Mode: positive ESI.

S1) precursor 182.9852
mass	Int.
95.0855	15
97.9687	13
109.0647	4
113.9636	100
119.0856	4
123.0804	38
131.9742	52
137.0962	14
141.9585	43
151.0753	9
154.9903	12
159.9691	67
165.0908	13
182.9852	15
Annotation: Losses from the precursor: CO to 154.9903. RT = 247 s

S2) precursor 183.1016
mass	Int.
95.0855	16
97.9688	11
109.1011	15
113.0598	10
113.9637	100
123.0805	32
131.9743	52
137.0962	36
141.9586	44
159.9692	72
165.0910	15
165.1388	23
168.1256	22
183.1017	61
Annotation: The ion is C10H15O3+. A better scan would help confirm this. Some main peaks are unassigned, so the spectrum may be mixed. RT = 240 s

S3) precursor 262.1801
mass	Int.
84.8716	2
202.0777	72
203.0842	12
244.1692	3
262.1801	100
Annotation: Tentative composition C16H24NO2+. RT = 236 s

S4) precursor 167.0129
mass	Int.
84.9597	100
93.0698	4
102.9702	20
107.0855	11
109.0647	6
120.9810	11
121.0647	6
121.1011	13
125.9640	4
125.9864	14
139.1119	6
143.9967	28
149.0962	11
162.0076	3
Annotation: Reads as inorganic or metal-containing ion. Confidence 0.80. RT = 238 s

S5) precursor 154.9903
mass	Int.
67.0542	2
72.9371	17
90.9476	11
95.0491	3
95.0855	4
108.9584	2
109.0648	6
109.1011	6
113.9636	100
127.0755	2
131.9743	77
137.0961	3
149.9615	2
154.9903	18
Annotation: Reads as inorganic or metal-containing ion. Confidence 0.80. RT = 238 s

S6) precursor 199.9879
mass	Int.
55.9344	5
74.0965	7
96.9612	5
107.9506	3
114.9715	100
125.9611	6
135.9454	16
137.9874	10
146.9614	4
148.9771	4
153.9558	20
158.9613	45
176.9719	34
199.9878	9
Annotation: Reads as inorganic or metal-containing ion. Confidence 0.80. RT = 238 s

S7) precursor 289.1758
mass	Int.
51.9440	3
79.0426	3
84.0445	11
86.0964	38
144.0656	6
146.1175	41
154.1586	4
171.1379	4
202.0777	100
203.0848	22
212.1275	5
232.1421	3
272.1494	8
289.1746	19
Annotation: Likely formula C13H24N2O5 ([M+H]+, ion C13H25N2O5+). RT = 246 s

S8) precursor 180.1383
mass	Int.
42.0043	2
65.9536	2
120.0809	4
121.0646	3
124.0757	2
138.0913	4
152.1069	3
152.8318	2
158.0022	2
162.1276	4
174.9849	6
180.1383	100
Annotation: Assigned ions: 162.1276 C11H16N+, 138.0913 C8H12NO+. The ion is C11H18NO+. Confidence 1.00. RT = 243 s

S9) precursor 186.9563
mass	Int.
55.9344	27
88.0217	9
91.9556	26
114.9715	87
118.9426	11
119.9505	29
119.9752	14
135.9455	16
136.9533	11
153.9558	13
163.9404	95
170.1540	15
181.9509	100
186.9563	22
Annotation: Reads as inorganic or metal-containing ion. Confidence 0.80. RT = 243 s

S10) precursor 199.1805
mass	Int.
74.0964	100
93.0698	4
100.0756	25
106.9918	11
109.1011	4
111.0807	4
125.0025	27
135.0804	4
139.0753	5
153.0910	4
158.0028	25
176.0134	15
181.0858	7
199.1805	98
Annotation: Main product ions: 100.0756 C5H10NO+, 93.0698 C7H9+, 74.0964 C4H12N+. Tentatively 3-cyclohexyl-1,1-diethylurea, CCN(CC)C(=O)NC1CCCCC1 or a related isomer (C11H22N2O, [M+H]+). Class: Organic carbonic acids and derivatives. Confidence 0.50. RT = 238 s.
Candidates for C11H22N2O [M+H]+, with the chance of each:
3-cyclohexyl-1,1-diethylurea, CCN(CC)C(=O)NC1CCCCC1 (47%)
something else (53%)

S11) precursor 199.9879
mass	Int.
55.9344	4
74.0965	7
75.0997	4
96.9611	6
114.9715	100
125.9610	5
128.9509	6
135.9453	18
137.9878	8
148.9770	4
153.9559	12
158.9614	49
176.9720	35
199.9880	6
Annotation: Reads as inorganic or metal-containing ion. Confidence 0.80. RT = 246 s

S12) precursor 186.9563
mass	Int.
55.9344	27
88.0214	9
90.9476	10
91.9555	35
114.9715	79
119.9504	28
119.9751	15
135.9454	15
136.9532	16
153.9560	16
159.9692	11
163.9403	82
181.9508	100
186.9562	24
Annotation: Reads as inorganic or metal-containing ion. Confidence 0.80. RT = 237 s

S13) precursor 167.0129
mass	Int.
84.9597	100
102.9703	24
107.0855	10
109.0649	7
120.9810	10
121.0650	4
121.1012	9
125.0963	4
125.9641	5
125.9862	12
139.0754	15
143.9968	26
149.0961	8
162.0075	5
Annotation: Reads as inorganic or metal-containing ion. Confidence 0.80. RT = 247 s

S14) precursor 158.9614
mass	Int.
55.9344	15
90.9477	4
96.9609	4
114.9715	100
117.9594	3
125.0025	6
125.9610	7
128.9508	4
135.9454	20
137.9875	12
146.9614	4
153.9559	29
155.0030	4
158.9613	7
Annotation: Reads as inorganic or metal-containing ion. Confidence 0.80. RT = 240 s

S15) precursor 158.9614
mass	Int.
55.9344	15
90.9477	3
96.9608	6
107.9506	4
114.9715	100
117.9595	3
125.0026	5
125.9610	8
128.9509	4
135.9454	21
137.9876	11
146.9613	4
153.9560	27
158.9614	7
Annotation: Reads as inorganic or metal-containing ion. Confidence 0.80. RT = 246 s

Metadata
Listed for the study as a whole: Synechococcus, environmental samples
Acquired on: Orbitrap Exploris 480
Material: algal extract only
Method: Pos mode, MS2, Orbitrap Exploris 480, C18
Study: DOM Interlab Ring Trial LCMS - Lab 26
MassIVE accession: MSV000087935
